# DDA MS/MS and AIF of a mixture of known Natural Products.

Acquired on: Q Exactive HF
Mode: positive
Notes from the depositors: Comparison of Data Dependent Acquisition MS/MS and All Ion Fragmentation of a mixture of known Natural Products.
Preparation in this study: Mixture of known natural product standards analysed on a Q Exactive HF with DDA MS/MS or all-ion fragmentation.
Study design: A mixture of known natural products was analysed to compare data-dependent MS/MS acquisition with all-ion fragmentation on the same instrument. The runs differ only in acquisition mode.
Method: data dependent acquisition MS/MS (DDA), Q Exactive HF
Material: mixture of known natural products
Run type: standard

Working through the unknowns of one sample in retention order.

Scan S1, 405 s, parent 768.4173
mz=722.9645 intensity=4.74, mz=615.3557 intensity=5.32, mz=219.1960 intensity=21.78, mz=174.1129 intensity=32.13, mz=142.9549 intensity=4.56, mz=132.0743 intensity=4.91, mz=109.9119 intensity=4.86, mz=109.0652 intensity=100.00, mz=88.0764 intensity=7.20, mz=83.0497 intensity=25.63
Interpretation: Best ion formula, uncertain: C39H62NO14+.
Assigned peaks: 219.1960: C12H27O3+; 174.1129: C8H16NO3+; 109.0652: C7H9O+; 88.0764: C4H10NO+; 83.0497: C5H7O+
Chance of each structure for C39H63NO15 [M+H-H2O]+: Leucomycin A8, COC1C(OC(C)=O)CC(=O)OC(C)CC=CC=CC(O)C(C)CC(CC=O)C1OC1OC(C)C(OC2CC(C)(O)C(OC(C)=O)C(C)O2)C(N(C)C)C1O: 16%; none of these: 84%

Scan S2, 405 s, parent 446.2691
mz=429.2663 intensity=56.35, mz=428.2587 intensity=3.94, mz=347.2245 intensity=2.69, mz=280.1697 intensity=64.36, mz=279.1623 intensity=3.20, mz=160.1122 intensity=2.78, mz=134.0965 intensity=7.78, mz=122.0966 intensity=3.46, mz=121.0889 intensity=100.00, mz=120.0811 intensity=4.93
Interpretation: [M+H]+ of C29H35NO3; a weak lead is CN(C)c1ccc(C2CC3(C)C(CCC3(O)C#CCO)C3CCC4=CC(=O)CCC4=C23)cc1 or something close to it.
Assigned peaks: 429.2663: C29H35NO2+•; 280.1697: C19H22NO+; 134.0965: C9H12N+; 121.0889: C8H11N+•; 120.0811: C8H10N+
Chance of each structure for C29H35NO3 [M+H]+: CN(C)c1ccc(C2CC3(C)C(CCC3(O)C#CCO)C3CCC4=CC(=O)CCC4=C23)cc1: 16%; CC#CC1(O)CCC2C3CCC4=CC(=O)CCC4=C3C(c3ccc([N+](C)(C)[O-])cc3)CC21C: 13%; CC#CC1(O)CCC2C3CCC4=CC(=O)CCC4=C3C(c3ccc(N(C)C)cc3)OCC21C: 5%; CC#CC1(O)OCCC2C3CCC4=CC(=O)CCC4=C3C(c3ccc(N(C)C)cc3)CC21C: 3%; CN(C)c1ccc(C2CC3(C)C(CCC34CCC(=O)O4)C3CCC4=CC(=O)CCC4=C23)cc1: 3%; none of these: 60%

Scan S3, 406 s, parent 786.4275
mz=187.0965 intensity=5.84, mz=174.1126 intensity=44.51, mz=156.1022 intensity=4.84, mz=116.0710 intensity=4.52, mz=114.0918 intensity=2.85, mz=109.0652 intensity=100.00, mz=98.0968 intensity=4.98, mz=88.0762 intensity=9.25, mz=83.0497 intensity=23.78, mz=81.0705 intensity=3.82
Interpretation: Likely formula C39H63NO15 ([M+H]+, ion C39H64NO15+). Likely class: Carboxylic acids and derivatives.
Assigned peaks: 187.0965: C9H15O4+; 174.1126: C8H16NO3+; 156.1022: C8H14NO2+; 116.0710: C5H10NO2+; 109.0652: C7H9O+; 98.0968: C6H12N+; 88.0762: C4H10NO+; 83.0497: C5H7O+
Chance of each structure for C39H63NO15 [M+H]+: Leucomycin A8, COC1C(OC(C)=O)CC(=O)OC(C)CC=CC=CC(O)C(C)CC(CC=O)C1OC1OC(C)C(OC2CC(C)(O)C(OC(C)=O)C(C)O2)C(N(C)C)C1O: 30%; COC1C(O)CC(=O)OC(C)CC=CC=CC(OC(C)=O)C(C)CC(CC=O)C1OC1OC(C)C(OC2CC(C)(O)C(OC(C)=O)C(C)O2)C(N(C)C)C1O: 6%; none of these: 64%

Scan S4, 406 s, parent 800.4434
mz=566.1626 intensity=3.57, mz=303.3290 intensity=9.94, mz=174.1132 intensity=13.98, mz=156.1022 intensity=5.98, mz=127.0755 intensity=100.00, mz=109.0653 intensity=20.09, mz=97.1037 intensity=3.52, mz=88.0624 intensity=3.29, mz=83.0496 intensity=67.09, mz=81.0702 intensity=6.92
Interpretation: [M+H]+ of C40H65NO15; a weak lead is CCC(=O)OC1CC(=O)OC(C)CC=CC=CC(O)C(C)CC(CC=O)C(OC2OC(C)C(OC3CC(C)(O)C(OC(C)=O)C(C)O3)C(N(C)C)C2O)C1OC or something close to it.
Assigned peaks: 174.1132: C8H16NO3+; 156.1022: C8H14NO2+; 127.0755: C7H11O2+; 109.0653: C7H9O+; 83.0496: C5H7O+; 81.0702: C6H9+
Chance of each structure for C40H65NO15 [M+H]+: Leucomycin A6, CCC(=O)OC1C(C)OC(OC2C(C)OC(OC3C(CC=O)CC(C)C(O)C=CC=CCC(C)OC(=O)CC(OC(C)=O)C3OC)C(O)C2N(C)C)CC1(C)O: 30%; CCC(=O)OC1CC(=O)OC(C)CC=CC=CC(O)C(C)CC(CC=O)C(OC2OC(C)C(OC3CC(C)(O)C(OC(C)=O)C(C)O3)C(N(C)C)C2O)C1OC: 23%; CCC(=O)OC1(C)CC(OC2C(C)OC(OC3C(CC=O)CC(C)C(O)C=CC=CCC(C)OC(=O)CC(OC(C)=O)C3OC)C(O)C2N(C)C)OC(C)C1O: 7%; none of these: 40%

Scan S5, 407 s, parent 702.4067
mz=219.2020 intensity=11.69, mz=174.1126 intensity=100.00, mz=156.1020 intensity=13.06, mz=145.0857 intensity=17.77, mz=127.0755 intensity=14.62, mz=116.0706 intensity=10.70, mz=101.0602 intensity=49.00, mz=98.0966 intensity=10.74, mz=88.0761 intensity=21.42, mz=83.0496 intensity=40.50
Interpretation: [M+H]+ of C35H59NO13; a weak lead is Turimycin, COC1C(O)CC(=O)OC(C)CC=CC=CC(O)C(C)CC(CC=O)C1OC1OC(C)C(OC2CC(C)(O)C(O)C(C)O2)C(N(C)C)C1O or something close to it.
Assigned peaks: 174.1126: C8H16NO3+; 156.1020: C8H14NO2+; 145.0857: C7H13O3+; 127.0755: C7H11O2+; 116.0706: C5H10NO2+; 101.0602: C5H9O2+; 98.0966: C6H12N+; 88.0761: C4H10NO+; 83.0496: C5H7O+
Chance of each structure for C35H59NO13 [M+H]+: Turimycin, COC1C(O)CC(=O)OC(C)CC=CC=CC(O)C(C)CC(CC=O)C1OC1OC(C)C(OC2CC(C)(O)C(O)C(C)O2)C(N(C)C)C1O: 45%; none of these: 55%

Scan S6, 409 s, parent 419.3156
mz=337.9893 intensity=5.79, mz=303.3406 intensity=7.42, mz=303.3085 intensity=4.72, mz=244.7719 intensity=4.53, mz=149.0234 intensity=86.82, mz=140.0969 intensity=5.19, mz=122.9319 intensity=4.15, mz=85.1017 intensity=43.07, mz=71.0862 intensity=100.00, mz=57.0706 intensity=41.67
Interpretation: Likely formula C26H42O4 ([M+H]+, ion C26H43O4+).
Assigned peaks: 149.0234: C8H5O3+; 85.1017: C6H13+; 71.0862: C5H11+; 57.0706: C4H9+
Chance of each structure for C26H42O4 [M+H]+: Diisononyl phthalate, CC(C)CCCCCCOC(=O)c1ccccc1C(=O)OCCCCCCC(C)C: 30%; Bis(3,5,5-trimethylhexyl) phthalate, CC(CCOC(=O)c1ccccc1C(=O)OCCC(C)CC(C)(C)C)CC(C)(C)C: 5%; bis(2,4-dimethylheptyl) benzene-1,2-dicarboxylate, CCCC(C)CC(C)COC(=O)c1ccccc1C(=O)OCC(C)CC(C)CCC: 3%; none of these: 62%

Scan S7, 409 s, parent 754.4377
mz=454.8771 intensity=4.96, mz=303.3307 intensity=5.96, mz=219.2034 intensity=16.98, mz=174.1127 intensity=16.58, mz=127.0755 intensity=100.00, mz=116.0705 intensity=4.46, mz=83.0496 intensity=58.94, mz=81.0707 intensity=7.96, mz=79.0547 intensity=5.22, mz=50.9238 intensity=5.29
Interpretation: Best ion formula, uncertain: C39H64NO13+.
Assigned peaks: 174.1127: C8H16NO3+; 127.0755: C7H11O2+; 116.0705: C5H10NO2+; 83.0496: C5H7O+; 81.0707: C6H9+; 79.0547: C6H7+

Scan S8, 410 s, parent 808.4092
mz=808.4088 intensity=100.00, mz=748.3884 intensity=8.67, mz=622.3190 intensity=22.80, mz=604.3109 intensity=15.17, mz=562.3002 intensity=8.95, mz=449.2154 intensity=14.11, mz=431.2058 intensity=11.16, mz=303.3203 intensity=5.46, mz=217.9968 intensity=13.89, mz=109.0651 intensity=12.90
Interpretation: [M+Na]+ of C39H63NO15; a weak lead is Leucomycin A8, COC1C(OC(C)=O)CC(=O)OC(C)CC=CC=CC(O)C(C)CC(CC=O)C1OC1OC(C)C(OC2CC(C)(O)C(OC(C)=O)C(C)O2)C(N(C)C)C1O or something close to it.
Assigned peaks: 808.4088: C39H63NNaO15+ precursor; 748.3884: C37H59NNaO13+ (loss of C2H4O2); 622.3190: C30H49NNaO11+; 449.2154: C22H34NaO8+; 109.0651: C7H9O+
Chance of each structure for C39H63NO15 [M+Na]+: Leucomycin A8, COC1C(OC(C)=O)CC(=O)OC(C)CC=CC=CC(O)C(C)CC(CC=O)C1OC1OC(C)C(OC2CC(C)(O)C(OC(C)=O)C(C)O2)C(N(C)C)C1O: 25%; COC1C(O)CC(=O)OC(C)CC=CC=CC(OC(C)=O)C(C)CC(CC=O)C1OC1OC(C)C(OC2CC(C)(O)C(OC(C)=O)C(C)O2)C(N(C)C)C1O: 15%; COC1C(OC(C)=O)CC(=O)OC(C)CC=CC=CC(O)C(C)CC(CC=O)C1OC1OC(C)C(OC2CC(C)(OC(C)=O)C(O)C(C)O2)C(N(C)C)C1O: 12%; none of these: 48%

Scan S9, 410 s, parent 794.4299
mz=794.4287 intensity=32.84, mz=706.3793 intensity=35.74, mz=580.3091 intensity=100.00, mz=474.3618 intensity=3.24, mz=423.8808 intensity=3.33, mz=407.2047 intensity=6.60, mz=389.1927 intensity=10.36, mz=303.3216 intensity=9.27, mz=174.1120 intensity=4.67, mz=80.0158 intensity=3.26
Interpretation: [M+Na]+ of C39H65NO14; a weak lead is Leucomycin A5, CCCC(=O)OC1C(C)OC(OC2C(C)OC(OC3C(CC=O)CC(C)C(O)C=CC=CCC(C)OC(=O)CC(O)C3OC)C(O)C2N(C)C)CC1(C)O or something close to it.
Assigned peaks: 794.4287: C39H65NNaO14+ precursor; 580.3091: C28H47NNaO10+; 407.2047: C20H32NaO7+; 174.1120: C8H16NO3+
Chance of each structure for C39H65NO14 [M+Na]+: CCCC(=O)OC1(C)CC(OC2C(C)OC(OC3C(CC=O)CC(C)C(O)C=CC=CCC(C)OC(=O)CC(O)C3OC)C(O)C2N(C)C)OC(C)C1O: 8%; Leucomycin A5, CCCC(=O)OC1C(C)OC(OC2C(C)OC(OC3C(CC=O)CC(C)C(O)C=CC=CCC(C)OC(=O)CC(O)C3OC)C(O)C2N(C)C)CC1(C)O: 7%; none of these: 85%

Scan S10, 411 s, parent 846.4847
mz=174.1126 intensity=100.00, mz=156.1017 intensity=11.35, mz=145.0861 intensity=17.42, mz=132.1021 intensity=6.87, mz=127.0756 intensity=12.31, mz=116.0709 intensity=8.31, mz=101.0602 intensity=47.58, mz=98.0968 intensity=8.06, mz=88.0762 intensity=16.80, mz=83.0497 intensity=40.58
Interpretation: [M+H]+ of C42H71NO16; best candidate, uncertain: COC1C(O)CC(=O)OC(C)CC=CC=CC(OC2CC(C)(O)C(O)C(C)O2)C(C)CC(CC=O)C1OC1OC(C)C(OC2CC(C)(O)C(O)C(C)O2)C(N(C)C)C1O.
Assigned peaks: 174.1126: C8H16NO3+; 156.1017: C8H14NO2+; 145.0861: C7H13O3+; 132.1021: C6H14NO2+; 127.0756: C7H11O2+; 116.0709: C5H10NO2+; 101.0602: C5H9O2+; 98.0968: C6H12N+; 88.0762: C4H10NO+; 83.0497: C5H7O+
Chance of each structure for C42H71NO16 [M+H]+: COC1C(O)CC(=O)OC(C)CC=CC=CC(OC2CC(C)(O)C(O)C(C)O2)C(C)CC(CC=O)C1OC1OC(C)C(OC2CC(C)(O)C(O)C(C)O2)C(N(C)C)C1O: 56%; COC1C(O)CC(=O)OC(C)CC=CC=CC(OC2CC(C)(O)C(O)CO2)C(C)CC(CC=O)C1OC1OC(C)C(OC2CC(C)(OC)C(O)C(C)O2)C(N(C)C)C1O (in silico): 3%; none of these: 41%

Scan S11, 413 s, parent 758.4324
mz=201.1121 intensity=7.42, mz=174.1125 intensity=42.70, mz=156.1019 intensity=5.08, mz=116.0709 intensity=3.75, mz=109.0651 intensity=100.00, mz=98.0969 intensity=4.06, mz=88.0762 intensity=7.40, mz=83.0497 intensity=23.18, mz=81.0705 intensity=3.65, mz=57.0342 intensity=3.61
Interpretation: [M+H]+ of C38H63NO14; best candidate, uncertain: Leucomycin A7, CCC(=O)OC1C(C)OC(OC2C(C)OC(OC3C(CC=O)CC(C)C(O)C=CC=CCC(C)OC(=O)CC(O)C3OC)C(O)C2N(C)C)CC1(C)O.
Assigned peaks: 201.1121: C10H17O4+; 174.1125: C8H16NO3+; 156.1019: C8H14NO2+; 109.0651: C7H9O+; 98.0969: C6H12N+; 88.0762: C4H10NO+; 83.0497: C5H7O+
Chance of each structure for C38H63NO14 [M+H]+: Leucomycin A7, CCC(=O)OC1C(C)OC(OC2C(C)OC(OC3C(CC=O)CC(C)C(O)C=CC=CCC(C)OC(=O)CC(O)C3OC)C(O)C2N(C)C)CC1(C)O: 58%; none of these: 42%

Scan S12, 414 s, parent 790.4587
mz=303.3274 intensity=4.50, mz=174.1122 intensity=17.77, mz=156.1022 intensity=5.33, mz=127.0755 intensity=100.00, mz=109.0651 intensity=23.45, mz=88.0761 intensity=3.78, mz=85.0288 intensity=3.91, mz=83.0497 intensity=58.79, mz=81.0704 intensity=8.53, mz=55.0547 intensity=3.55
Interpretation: Best ion formula, uncertain: C39H68NO15+.
Assigned peaks: 174.1122: C8H16NO3+; 156.1022: C8H14NO2+; 127.0755: C7H11O2+; 109.0651: C7H9O+; 83.0497: C5H7O+; 81.0704: C6H9+

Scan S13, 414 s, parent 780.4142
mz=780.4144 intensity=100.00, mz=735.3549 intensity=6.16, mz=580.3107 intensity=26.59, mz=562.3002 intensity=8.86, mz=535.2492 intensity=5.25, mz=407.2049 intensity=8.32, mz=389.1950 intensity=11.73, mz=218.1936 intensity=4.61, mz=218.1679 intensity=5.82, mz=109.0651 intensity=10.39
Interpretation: [M+Na]+ of C38H63NO14; best candidate, uncertain: Leucomycin A7, CCC(=O)OC1C(C)OC(OC2C(C)OC(OC3C(CC=O)CC(C)C(O)C=CC=CCC(C)OC(=O)CC(O)C3OC)C(O)C2N(C)C)CC1(C)O.
Assigned peaks: 780.4144: C38H63NNaO14+ precursor; 407.2049: C20H32NaO7+; 389.1950: C20H30NaO6+; 109.0651: C7H9O+
Chance of each structure for C38H63NO14 [M+Na]+: Leucomycin A7, CCC(=O)OC1C(C)OC(OC2C(C)OC(OC3C(CC=O)CC(C)C(O)C=CC=CCC(C)OC(=O)CC(O)C3OC)C(O)C2N(C)C)CC1(C)O: 70%; none of these: 30%

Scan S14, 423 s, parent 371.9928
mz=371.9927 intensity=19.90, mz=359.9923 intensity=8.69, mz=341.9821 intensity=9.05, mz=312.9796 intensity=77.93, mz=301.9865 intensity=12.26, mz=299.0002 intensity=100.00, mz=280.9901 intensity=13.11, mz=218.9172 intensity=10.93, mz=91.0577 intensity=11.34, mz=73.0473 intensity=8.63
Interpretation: Likely metal adduct ion.

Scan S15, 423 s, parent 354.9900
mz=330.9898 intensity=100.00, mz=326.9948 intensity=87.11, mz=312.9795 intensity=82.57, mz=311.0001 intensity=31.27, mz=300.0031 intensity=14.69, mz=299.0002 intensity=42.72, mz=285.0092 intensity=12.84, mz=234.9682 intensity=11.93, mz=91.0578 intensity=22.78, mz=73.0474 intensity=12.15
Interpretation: Mass differences fit CO to 326.9948, C2H2O to 312.9795, CO2 to 311.0001. Candidate ion formulas, none certain: C9H11N2O9S2+ (67% of fragment height). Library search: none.

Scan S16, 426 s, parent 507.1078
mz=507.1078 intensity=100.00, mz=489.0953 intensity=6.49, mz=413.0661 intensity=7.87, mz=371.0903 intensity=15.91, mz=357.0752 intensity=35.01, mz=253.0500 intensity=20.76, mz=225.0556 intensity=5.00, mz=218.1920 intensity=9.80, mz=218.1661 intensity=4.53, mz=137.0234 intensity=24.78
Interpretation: Best ion formula, uncertain: C30H19O8+.
Assigned peaks: 507.1078: C30H19O8+ precursor; 413.0661: C24H13O7+ (loss of C6H6O); 357.0752: C22H13O5+; 253.0500: C15H9O4+; 225.0556: C14H9O3+; 137.0234: C7H5O3+
Chance of each structure for C30H18O8 [M+H]+: O=c1c(-c2ccc(O)c(-c3cc(-c4coc5cc(O)ccc5c4=O)ccc3O)c2)coc2cc(O)ccc12: 11%; (M)-Bisoflavolin C, O=c1c(-c2ccc(O)c(-c3c(O)ccc4c(=O)c(-c5ccc(O)cc5)coc34)c2)coc2cc(O)ccc12: 5%; O=c1c(-c2ccc(Oc3cc(-c4coc5cc(O)ccc5c4=O)ccc3O)cc2)coc2cc(O)ccc12: 5%; O=c1c(-c2ccc(O)c(Oc3ccc4c(=O)c(-c5ccc(O)cc5)coc4c3)c2)coc2cc(O)ccc12: 4%; none of these: 75%

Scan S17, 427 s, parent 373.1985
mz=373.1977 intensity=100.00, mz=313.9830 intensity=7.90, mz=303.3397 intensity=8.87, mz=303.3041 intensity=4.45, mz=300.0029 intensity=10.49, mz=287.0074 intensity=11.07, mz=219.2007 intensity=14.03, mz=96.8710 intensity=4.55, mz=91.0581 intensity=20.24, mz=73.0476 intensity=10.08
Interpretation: The ion is C20H30NaO5+. Another ion of the same compound would help confirm this.

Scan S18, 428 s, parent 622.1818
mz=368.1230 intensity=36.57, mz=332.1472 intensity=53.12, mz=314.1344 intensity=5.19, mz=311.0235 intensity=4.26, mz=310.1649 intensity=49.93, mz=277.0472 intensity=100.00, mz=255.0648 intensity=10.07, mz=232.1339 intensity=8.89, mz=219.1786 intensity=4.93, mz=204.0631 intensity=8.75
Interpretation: No formula scored well. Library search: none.

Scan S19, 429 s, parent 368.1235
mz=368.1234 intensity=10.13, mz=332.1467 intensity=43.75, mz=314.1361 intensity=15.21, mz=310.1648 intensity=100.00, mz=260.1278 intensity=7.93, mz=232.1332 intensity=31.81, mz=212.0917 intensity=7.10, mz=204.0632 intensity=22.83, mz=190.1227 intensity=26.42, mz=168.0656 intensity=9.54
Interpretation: Likely formula C16H24ClNO5 ([M+Na]+, ion C16H24ClNNaO5+). Likely class: Carboxylic acids and derivatives.
Assigned peaks: 368.1234: C16H24ClNNaO5+ precursor; 332.1467: C16H23NNaO5+ (loss of HCl); 310.1648: C16H24NO5+ (loss of ClNa); 260.1278: C15H18NO3+; 232.1332: C14H18NO2+; 212.0917: C10H14NO4+; 204.0632: C9H11NNaO3+; 190.1227: C12H16NO+; 168.0656: C8H10NO3+
Chance of each structure for C16H24ClNO5 [M+Na]+: COC(=O)C1(C(O)C2C=CCCC2)NC(=O)C(CCCl)C1(C)O: 24%; none of these: 76%

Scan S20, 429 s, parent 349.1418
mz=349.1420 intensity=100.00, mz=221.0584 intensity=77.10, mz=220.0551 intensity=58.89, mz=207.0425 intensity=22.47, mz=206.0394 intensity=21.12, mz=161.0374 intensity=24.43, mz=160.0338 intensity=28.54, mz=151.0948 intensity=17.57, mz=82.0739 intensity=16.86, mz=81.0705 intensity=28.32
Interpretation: No formula scored well. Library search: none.

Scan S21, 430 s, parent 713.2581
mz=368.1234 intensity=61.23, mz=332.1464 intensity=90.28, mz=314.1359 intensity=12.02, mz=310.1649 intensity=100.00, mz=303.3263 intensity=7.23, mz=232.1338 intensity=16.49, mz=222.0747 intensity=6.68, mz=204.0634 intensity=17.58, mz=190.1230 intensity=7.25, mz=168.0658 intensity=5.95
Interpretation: [2M+Na]+ of C16H24ClNO5; a weak lead is COC(=O)C1(C(O)C2C=CCCC2)NC(=O)C(CCCl)C1(C)O or something close to it. Another ion of the same compound would help confirm this.
Assigned peaks: 368.1234: C16H24ClNNaO5+; 332.1464: C16H23NNaO5+; 310.1649: C16H24NO5+; 232.1338: C14H18NO2+; 222.0747: C9H13NNaO4+; 204.0634: C9H11NNaO3+; 190.1230: C12H16NO+; 168.0658: C8H10NO3+

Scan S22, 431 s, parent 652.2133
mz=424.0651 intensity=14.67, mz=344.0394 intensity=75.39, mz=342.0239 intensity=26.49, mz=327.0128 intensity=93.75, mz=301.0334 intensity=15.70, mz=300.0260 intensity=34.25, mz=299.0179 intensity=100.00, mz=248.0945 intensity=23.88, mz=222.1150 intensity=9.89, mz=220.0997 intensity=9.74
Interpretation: Likely formula C32H38BrN5O5 ([M+H]+, ion C32H39BrN5O5+).
Assigned peaks: 424.0651: C21H19BrN3O2+; 344.0394: C16H15BrN3O+; 342.0239: C16H13BrN3O+; 327.0128: C16H12BrN2O+; 301.0334: C15H14BrN2+; 300.0260: C15H13BrN2+•; 299.0179: C15H12BrN2+; 248.0945: C16H12N2O+•
Chance of each structure for C32H38BrN5O5 [M+H]+: CC(C)CC1C(=O)N2CCCC2C2(O)OC(NC(=O)C3=CN(C)C4Cc5c(Br)[nH]c6cccc(c56)C4=C3)(C(C)C)C(=O)N12 (in silico): 7%; CCC(C)C1C(=O)N2CCCC2C2(O)OC(NC(=O)C3=CN(C)C4Cc5c(Br)[nH]c6cccc(c56)C4=C3)(C(C)C)C(=O)N12 (in silico): 3%; none of these: 90%

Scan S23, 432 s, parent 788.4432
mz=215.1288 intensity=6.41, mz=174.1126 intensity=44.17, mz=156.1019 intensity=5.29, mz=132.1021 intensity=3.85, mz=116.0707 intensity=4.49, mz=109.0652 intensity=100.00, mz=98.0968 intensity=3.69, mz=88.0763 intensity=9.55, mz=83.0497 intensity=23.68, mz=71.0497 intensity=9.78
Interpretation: [M+H]+ of C39H65NO15; a weak lead is CCCC(=O)OC1C(C)OC(OC2C(C)OC(OC3C(CC=O)CC(C)C(O)C=CCC(C)OC(=O)CC(OC(C)=O)C3OC)C(O)C2N(C)C)CC1(C)O or something close to it.
Assigned peaks: 215.1288: C11H19O4+; 174.1126: C8H16NO3+; 156.1019: C8H14NO2+; 116.0707: C5H10NO2+; 109.0652: C7H9O+; 88.0763: C4H10NO+; 83.0497: C5H7O+; 71.0497: C4H7O+

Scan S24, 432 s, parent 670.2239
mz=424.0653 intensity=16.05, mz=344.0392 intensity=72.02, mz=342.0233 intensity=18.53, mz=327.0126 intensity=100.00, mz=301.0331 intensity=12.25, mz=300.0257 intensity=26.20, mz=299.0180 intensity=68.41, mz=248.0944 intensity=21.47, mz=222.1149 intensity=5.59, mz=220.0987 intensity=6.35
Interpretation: [M+H]+ of C32H40BrN5O6; a weak lead is CC(C)CC1C(=O)N2CCCC2C2(O)OC(NC(=O)C3C=C4c5cccc6[nH]c(Br)c(c56)CC4[N+](C)([O-])C3)(C(C)C)C(=O)N12 or something close to it. Likely class: Ergoline and derivatives.
Assigned peaks: 424.0653: C21H19BrN3O2+; 344.0392: C16H15BrN3O+; 342.0233: C16H13BrN3O+; 327.0126: C16H12BrN2O+; 299.0180: C15H12BrN2+; 248.0944: C16H12N2O+•
Chance of each structure for C32H40BrN5O6 [M+H]+: CC(C)CC1C(=O)N2CCCC2C2(O)OC(NC(=O)C3(O)C=C4c5cccc6[nH]c(Br)c(c56)CC4N(C)C3)(C(C)C)C(=O)N12: 29%; CC(C)CC1C(=O)N2CCCC2C2(O)OC(NC(=O)C3C=C4c5cccc6[nH]c(Br)c(c56)CC4[N+](C)([O-])C3)(C(C)C)C(=O)N12: 7%; CCC(C)C1C(=O)N2CCCC2C2(O)OC(NC(=O)C3(O)C=C4c5cccc6[nH]c(Br)c(c56)CC4N(C)C3)(C(C)C)C(=O)N12 (in silico): 4%; none of these: 60%

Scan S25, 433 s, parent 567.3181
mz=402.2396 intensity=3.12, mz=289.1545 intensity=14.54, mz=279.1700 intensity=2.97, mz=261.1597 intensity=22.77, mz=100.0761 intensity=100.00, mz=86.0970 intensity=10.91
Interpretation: Likely CC(C)CC(NC(=O)C(CCc1ccccc1)NC(=O)CN1CCOCC1)C(=O)NC(Cc1ccccc1)C(=O)O or a close isomer (C31H42N4O6, [M+H]+).
Assigned peaks: 289.1545: C16H21N2O3+; 261.1597: C15H21N2O2+; 100.0761: C5H10NO+; 86.0970: C5H12N+
Chance of each structure for C31H42N4O6 [M+H]+: CC(C)CC(NC(=O)C(CCc1ccccc1)NC(=O)CN1CCOCC1)C(=O)NC(Cc1ccccc1)C(=O)O: 72%; none of these: 28%

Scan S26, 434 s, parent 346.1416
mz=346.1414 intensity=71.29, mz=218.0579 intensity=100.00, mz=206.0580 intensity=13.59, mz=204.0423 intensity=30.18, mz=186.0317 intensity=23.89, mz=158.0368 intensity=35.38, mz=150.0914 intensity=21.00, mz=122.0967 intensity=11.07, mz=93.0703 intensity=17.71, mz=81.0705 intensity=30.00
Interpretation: [M+H]+ of C16H24ClNO5; a weak lead is COC(=O)C1(C(O)C2C=CCCC2)NC(=O)C(CCCl)C1(C)O or something close to it. Likely class: Carboxylic acids and derivatives.
Assigned peaks: 346.1414: C16H25ClNO5+ precursor; 218.0579: C9H13ClNO3+; 206.0580: C8H13ClNO3+; 204.0423: C8H11ClNO3+; 186.0317: C8H9ClNO2+; 158.0368: C7H9ClNO+; 150.0914: C9H12NO+; 122.0967: C8H12N+; 93.0703: C7H9+; 81.0705: C6H9+
Chance of each structure for C16H24ClNO5 [M+H]+: COC(=O)C1(C(O)C2C=CCCC2)NC(=O)C(CCCl)C1(C)O: 42%; none of these: 58%

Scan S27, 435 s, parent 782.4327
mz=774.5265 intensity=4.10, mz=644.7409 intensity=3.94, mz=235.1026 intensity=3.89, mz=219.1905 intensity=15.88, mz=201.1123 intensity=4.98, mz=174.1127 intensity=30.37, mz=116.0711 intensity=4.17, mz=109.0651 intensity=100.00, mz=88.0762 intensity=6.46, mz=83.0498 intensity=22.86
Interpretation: Best ion formula, uncertain: C40H64NO14+.
Assigned peaks: 201.1123: C10H17O4+; 174.1127: C8H16NO3+; 116.0711: C5H10NO2+; 109.0651: C7H9O+; 88.0762: C4H10NO+; 83.0498: C5H7O+
Chance of each structure for C40H65NO15 [M+H-H2O]+: Leucomycin A6, CCC(=O)OC1C(C)OC(OC2C(C)OC(OC3C(CC=O)CC(C)C(O)C=CC=CCC(C)OC(=O)CC(OC(C)=O)C3OC)C(O)C2N(C)C)CC1(C)O: 10%; CCC(=O)OC1CC(=O)OC(C)CC=CC=CC(O)C(C)CC(CC=O)C(OC2OC(C)C(OC3CC(C)(O)C(OC(C)=O)C(C)O3)C(N(C)C)C2O)C1OC: 9%; none of these: 81%

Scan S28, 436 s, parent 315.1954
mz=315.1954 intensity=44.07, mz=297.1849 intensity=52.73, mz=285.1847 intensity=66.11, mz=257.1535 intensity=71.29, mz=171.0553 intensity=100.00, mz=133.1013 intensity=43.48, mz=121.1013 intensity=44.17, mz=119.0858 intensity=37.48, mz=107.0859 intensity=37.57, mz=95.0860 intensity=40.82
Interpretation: The ion is C20H27O3+.
Assigned peaks: 315.1954: C20H27O3+ precursor; 297.1849: C20H25O2+ (loss of H2O); 285.1847: C19H25O2+ (loss of CH2O); 257.1535: C17H21O2+ (loss of C3H6O); 133.1013: C10H13+; 121.1013: C9H13+; 119.0858: C9H11+; 107.0859: C8H11+; 95.0860: C7H11+

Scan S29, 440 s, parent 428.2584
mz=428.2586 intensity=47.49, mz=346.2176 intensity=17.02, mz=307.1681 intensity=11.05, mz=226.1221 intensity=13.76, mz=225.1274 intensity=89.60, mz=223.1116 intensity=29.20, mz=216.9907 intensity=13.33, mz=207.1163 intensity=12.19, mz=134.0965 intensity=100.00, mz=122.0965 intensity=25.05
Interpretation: Best ion formula, uncertain: C29H34NO2+.
Assigned peaks: 428.2586: C29H34NO2+ precursor; 346.2176: C24H28NO+ (loss of C5H6O); 226.1221: C15H16NO+; 225.1274: C16H17O+; 223.1116: C16H15O+; 207.1163: C16H15+; 134.0965: C9H12N+; 122.0965: C8H12N+

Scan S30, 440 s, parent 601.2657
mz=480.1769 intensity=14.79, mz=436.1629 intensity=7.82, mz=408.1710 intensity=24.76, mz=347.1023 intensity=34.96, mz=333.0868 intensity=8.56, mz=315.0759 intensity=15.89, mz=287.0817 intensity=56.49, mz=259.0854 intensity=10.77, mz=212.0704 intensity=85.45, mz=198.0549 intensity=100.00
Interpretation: Candidate ion formulas, none certain: C33H37N4O7+ (86% of fragment height). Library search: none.
